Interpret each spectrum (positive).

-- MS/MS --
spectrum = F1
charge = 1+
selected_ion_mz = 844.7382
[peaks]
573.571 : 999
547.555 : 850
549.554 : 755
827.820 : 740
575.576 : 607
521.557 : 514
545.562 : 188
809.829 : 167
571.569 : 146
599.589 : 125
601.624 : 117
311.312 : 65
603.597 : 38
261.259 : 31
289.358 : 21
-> Best ion formula, uncertain: C53H98NO6+. This scan alone may not settle the call. RT = 27.1 min

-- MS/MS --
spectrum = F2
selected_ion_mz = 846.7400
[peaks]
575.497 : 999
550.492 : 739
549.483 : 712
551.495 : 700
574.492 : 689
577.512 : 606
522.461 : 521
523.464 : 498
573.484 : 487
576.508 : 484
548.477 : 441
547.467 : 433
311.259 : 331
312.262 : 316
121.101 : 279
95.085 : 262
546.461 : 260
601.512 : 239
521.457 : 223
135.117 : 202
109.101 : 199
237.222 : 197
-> Small ions: 135.117 C10H15+, 121.101 C9H13+, 109.101 C8H13+, 95.085 C7H11+. No confident formula. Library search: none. RT = 27.1 min

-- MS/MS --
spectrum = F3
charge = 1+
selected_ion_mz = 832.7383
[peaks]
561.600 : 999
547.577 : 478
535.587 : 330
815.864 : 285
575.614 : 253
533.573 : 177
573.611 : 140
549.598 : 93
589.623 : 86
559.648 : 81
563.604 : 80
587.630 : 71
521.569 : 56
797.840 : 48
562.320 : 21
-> Best ion formula, uncertain: C52H98NO6+. RT = 27.1 min

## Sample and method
Organism or sample type: Homo sapiens
Acquired on: LTQ Orbitrap Velos
This injection: material: hepatocarcinoma cell line cells; time: 48 h; extract: chloroform/methanol lipid phase (MPLEx); treatment: mock infection (no virus); method: lipidomics LC-MS/MS positive mode, LTQ Orbitrap Velos
Study: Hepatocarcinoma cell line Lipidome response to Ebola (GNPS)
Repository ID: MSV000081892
